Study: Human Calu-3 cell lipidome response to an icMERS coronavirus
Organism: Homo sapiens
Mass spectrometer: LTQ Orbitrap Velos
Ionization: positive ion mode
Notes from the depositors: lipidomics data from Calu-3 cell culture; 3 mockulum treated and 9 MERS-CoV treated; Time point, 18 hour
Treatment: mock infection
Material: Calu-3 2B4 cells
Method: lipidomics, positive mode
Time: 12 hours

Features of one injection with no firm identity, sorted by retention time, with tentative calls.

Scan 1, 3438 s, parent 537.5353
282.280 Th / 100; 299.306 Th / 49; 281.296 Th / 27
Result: [M+H]+ of C34H68N2O2; probably N-[2-(hexadecanoylamino)ethyl]hexadecanamide, CCCCCCCCCCCCCCCC(=O)NCCNC(=O)CCCCCCCCCCCCCCC or a near isomer. (p = 0.73).
Structure candidates for C34H68N2O2 [M+H]+, most likely first: N-[2-(hexadecanoylamino)ethyl]hexadecanamide, CCCCCCCCCCCCCCCC(=O)NCCNC(=O)CCCCCCCCCCCCCCC, p=0.73 | 2-hexyl-N-[2-(2-hexyldecanoylamino)ethyl]decanamide, CCCCCCCCC(CCCCCC)C(=O)NCCNC(=O)C(CCCCCC)CCCCCCCC, p=0.04 | other, p=0.23
Fragment ions: 281.296 = C18H37N2+ | 282.280 = C18H36NO+ | 299.306 = C18H39N2O+

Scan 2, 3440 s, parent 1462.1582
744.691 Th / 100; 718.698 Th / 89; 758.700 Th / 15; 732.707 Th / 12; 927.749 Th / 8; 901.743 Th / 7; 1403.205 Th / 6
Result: Best ion formula, uncertain: C80H164N2NaO14P2+. Another ion of the same compound would help confirm this. Much of the strong signal is not assigned to this ion.

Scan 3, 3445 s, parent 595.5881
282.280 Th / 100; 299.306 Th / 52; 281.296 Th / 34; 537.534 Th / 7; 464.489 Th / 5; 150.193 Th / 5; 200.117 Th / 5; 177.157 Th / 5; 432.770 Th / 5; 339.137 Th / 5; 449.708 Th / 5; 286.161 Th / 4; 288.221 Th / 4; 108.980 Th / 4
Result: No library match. Formula candidates: C36H75N4O2+ (score 0.17, explains 53%).
